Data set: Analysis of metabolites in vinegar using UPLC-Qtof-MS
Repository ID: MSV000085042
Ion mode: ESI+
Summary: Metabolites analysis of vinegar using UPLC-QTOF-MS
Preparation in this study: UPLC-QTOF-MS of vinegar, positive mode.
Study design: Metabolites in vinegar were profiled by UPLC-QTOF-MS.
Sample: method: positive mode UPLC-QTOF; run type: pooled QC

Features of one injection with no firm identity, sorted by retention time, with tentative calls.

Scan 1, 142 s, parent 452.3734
60.0784; I=1
71.0816; I=1
85.0265; I=29 "C4H5O2+"
99.0820; I=3
120.0810; I=12 "C8H10N+"
121.1019; I=1
279.1649; I=2
289.2244; I=3
290.2175; I=3
308.2328; I=13
309.2811; I=3 "C20H37O2+"
335.2232; I=1
353.2505; I=6
369.2949; I=2
371.2773; I=5
388.2855; I=4
417.3163; I=3
428.3726; I=49
428.3987; I=3
452.3741; I=100 "precursor"
Identity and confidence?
Ion formula probably C27H50NO4+. A better scan would help confirm this. (p = 0.67)

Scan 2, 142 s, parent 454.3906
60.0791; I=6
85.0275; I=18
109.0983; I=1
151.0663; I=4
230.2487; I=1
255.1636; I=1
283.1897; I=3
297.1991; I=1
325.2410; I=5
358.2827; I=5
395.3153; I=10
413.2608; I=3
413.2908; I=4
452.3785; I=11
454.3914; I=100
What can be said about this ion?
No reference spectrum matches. No confident formula. Precursor loses C3H9N to 395.3153. Low-mass fragments fit 60.0791 C3H10N+.

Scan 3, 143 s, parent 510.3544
71.0845; I=1
72.0797; I=55 "C4H10N+"
138.0108; I=2
170.0585; I=10
178.0146; I=3
196.0480; I=3
198.0409; I=2
210.1812; I=2
210.1925; I=1
251.1437; I=3
268.1745; I=4
286.1856; I=1
313.0516; I=10
334.0662; I=80
341.3064; I=100
439.3112; I=4 "C22H48O6P+ loss of C3H5NO"
475.3801; I=3
492.3513; I=13
Which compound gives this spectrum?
Likely formula C25H52NO7P ([M+H]+, ion C25H53NO7P+). Class: Glycerophospholipids. (p = 0.79).
Possible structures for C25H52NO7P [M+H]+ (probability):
- CCCCCCCCCCCCCCCCCC(=O)OCC(O)COP(=O)(O)OCCN(C)C (0.43)
- CCCCCCCCCCCCCCCCCC(=O)OC(CO)COP(=O)(O)OCCN(C)C (0.15)
- CCCCCCCCCCCCCCCCOCC(COP(=O)(O)OCCN(C)C)OC(C)=O (0.04)
- none of these (0.38)

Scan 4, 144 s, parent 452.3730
60.0420; I=1
60.0777; I=2
81.0700; I=1
83.0879; I=2
85.0275; I=23 "C4H5O2+"
95.0863; I=2 "C7H11+"
97.0640; I=1
97.1010; I=2
97.1083; I=1
107.0871; I=1
111.1141; I=1
120.0811; I=4 "C8H10N+"
123.1159; I=1
125.1354; I=1
135.1172; I=1
144.1017; I=2
265.2481; I=2
273.2577; I=6 "C20H33+"
279.1751; I=2
290.2176; I=3
297.1981; I=2
308.2291; I=1
353.2486; I=1
367.2724; I=2
367.2893; I=2
388.2926; I=1
426.3596; I=57 "C25H48NO4+ loss of C2H2"
452.3734; I=100 "precursor"
Which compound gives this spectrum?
Ion formula probably C27H50NO4+. A better scan would help confirm this. (p = 0.70)

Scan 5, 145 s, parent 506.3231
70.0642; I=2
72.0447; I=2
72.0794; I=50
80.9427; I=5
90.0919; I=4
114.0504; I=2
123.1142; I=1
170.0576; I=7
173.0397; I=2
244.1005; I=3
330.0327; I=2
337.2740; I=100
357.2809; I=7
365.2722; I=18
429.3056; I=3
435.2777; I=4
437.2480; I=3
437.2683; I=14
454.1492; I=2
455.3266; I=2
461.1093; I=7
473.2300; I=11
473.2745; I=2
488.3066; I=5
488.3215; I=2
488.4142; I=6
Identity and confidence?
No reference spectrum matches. Tentative formulas, best first: C25H49NO7P+, score 0.22. Low-mass fragments fit 72.0794 C4H10N+.

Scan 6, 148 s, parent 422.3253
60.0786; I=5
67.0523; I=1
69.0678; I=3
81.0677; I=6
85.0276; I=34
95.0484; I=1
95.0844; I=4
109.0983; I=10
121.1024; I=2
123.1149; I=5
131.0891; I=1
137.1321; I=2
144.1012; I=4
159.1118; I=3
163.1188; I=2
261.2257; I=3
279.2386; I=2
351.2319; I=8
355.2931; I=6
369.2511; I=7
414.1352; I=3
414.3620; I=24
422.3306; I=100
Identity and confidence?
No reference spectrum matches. No confident formula. Low-mass fragments fit 121.1024 C9H13+, 69.0678 C5H9+.

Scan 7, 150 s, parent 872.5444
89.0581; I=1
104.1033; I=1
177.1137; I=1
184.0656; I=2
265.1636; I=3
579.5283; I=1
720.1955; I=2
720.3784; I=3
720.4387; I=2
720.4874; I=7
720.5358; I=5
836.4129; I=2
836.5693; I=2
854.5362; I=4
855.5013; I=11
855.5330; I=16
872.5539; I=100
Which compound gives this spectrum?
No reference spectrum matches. No confident formula. Precursor loses H2O to 854.5362, HCl to 836.5693. Low-mass fragments fit 89.0581 C4H9O2+.

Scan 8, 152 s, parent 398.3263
60.0792; I=6 "C3H10N+"
85.0277; I=89 "C4H5O2+"
97.0604; I=2
109.1033; I=4
121.1017; I=3
133.1008; I=2
135.1174; I=5 "C10H15+"
144.1052; I=4
147.1165; I=2
149.1313; I=3
161.1339; I=3
175.1456; I=4 "C13H19+"
181.1230; I=2
189.1637; I=2
201.1663; I=3
215.1796; I=5 "C16H23+"
221.1497; I=2
229.1928; I=3
237.2212; I=7 "C16H29O+"
243.2183; I=2
247.1761; I=2
261.1840; I=2
297.2002; I=3
321.2557; I=6
321.2689; I=3
339.2625; I=21
357.2805; I=43
398.3273; I=100 "precursor"
What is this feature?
Ion formula probably C23H44NO4+. A better scan would help confirm this. (p = 0.77)

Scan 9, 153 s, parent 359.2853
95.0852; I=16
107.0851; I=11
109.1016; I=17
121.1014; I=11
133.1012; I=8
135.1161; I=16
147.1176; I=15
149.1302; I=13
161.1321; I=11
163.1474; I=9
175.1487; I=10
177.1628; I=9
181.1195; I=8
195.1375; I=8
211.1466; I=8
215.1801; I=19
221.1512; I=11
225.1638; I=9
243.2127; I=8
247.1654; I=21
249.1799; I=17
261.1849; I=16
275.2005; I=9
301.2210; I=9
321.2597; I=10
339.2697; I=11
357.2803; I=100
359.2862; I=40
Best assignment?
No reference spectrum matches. No confident formula. Low-mass fragments fit 121.1014 C9H13+, 109.1016 C8H13+.

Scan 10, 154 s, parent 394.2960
60.0808; I=15 "C3H10N+"
67.0524; I=2 "C5H7+"
69.0659; I=3
85.0276; I=50 "C4H5O2+"
93.0694; I=6 "C7H9+"
95.0843; I=14 "C7H11+"
99.0800; I=6 "C6H11O+"
109.0999; I=4 "C8H13+"
116.1385; I=7
135.1148; I=12 "C10H15+"
149.0298; I=5
157.0492; I=23 "C7H9O4+"
164.1527; I=3
191.1807; I=14 "C14H23+"
236.1347; I=12
245.2011; I=13
359.2921; I=34
394.2952; I=100 "precursor"
What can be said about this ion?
Ion formula probably C23H40NO4+. A better scan would help confirm this. (p = 0.73)

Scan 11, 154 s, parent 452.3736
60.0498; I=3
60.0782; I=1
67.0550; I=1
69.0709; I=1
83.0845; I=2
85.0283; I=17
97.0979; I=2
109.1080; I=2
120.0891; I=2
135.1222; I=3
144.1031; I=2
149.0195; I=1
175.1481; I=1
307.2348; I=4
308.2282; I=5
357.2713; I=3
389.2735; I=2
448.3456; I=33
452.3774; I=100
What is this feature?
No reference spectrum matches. No confident formula. Low-mass fragments fit 144.1031 C7H14NO2+, 83.0845 C6H11+.

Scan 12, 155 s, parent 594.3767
86.0965; I=1
184.0733; I=97
200.9277; I=1
238.0825; I=2
256.0964; I=3
518.3237; I=69 "C26H49NO7P+ loss of C3H8O2"
518.4459; I=5
535.2711; I=1
535.2971; I=1
594.3785; I=100 "precursor"
Identity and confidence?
Tentatively the lipid PC 21:1;O (C29H56NO9P, [M+H]+). (p = 0.66)

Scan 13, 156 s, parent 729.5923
184.0730; I=100
683.5319; I=2
701.5633; I=42 "C39H78N2O6P+ loss of C2H4"
711.5465; I=1
711.5859; I=3
729.5888; I=50 "precursor"
What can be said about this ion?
Ion formula probably C41H82N2O6P+. (p = 0.64)

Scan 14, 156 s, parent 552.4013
85.0265; I=4 "C4H5O2+"
104.1074; I=1
160.0735; I=1
184.0734; I=100
198.0837; I=2
221.1536; I=3
338.2711; I=1
355.2879; I=6
414.3594; I=21
415.2949; I=7
481.2357; I=5
494.3346; I=8
499.1941; I=4
534.3718; I=7
What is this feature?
Likely formula C28H58NO7P ([M+H]+, ion C28H59NO7P+). (p = 0.71)

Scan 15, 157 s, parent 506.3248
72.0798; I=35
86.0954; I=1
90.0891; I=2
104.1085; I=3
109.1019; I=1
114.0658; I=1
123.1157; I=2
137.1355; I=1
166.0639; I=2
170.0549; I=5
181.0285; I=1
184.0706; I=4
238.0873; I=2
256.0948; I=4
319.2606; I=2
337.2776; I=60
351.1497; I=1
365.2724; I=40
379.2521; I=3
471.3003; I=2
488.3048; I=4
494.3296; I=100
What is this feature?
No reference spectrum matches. Tentative formulas, best first: C32H44NO4+, score 0.24. Low-mass fragments fit 72.0798 C4H10N+.

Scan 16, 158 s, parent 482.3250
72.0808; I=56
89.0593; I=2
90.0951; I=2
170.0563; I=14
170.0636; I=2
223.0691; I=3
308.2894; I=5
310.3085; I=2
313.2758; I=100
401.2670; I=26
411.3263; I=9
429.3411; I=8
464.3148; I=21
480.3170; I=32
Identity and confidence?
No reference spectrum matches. No confident formula. Precursor loses H2O to 464.3148. Low-mass fragments fit 72.0808 C4H10N+.

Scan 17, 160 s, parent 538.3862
104.1069; I=1
184.0739; I=100
281.0462; I=3
283.0518; I=3
343.0178; I=1
416.0479; I=1
417.0375; I=4
506.3579; I=14 "C26H53NO6P+ loss of CH4O"
520.3755; I=5 "C27H55NO6P+ loss of H2O"
538.3900; I=15 "precursor"
Best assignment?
Probably LPC 19:0, C27H56NO7P, as [M+H]+. (p = 0.80)

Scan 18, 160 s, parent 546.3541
86.0959; I=3
146.9815; I=5
184.0735; I=100
185.0750; I=3
186.0773; I=2
341.3119; I=5
487.2816; I=36 "C25H44O7P+ loss of C3H9N"
526.3351; I=1
528.3464; I=3
544.3403; I=5
546.3591; I=40 "precursor"
Best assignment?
Likely formula C28H52NO7P ([M+H]+, ion C28H53NO7P+). Class: Glycerophospholipids. (p = 0.85)

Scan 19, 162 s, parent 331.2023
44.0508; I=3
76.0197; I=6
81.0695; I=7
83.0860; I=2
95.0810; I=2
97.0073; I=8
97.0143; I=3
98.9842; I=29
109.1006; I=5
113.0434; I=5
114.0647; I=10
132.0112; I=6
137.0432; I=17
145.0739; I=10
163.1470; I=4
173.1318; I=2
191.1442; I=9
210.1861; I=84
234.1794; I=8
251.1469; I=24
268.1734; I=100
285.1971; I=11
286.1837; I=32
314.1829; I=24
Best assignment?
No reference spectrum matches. Tentative formulas, best first: C16H31N2O3S+, score 0.21. Precursor loses CH3NO to 286.1837, CH2O2 to 285.1971.
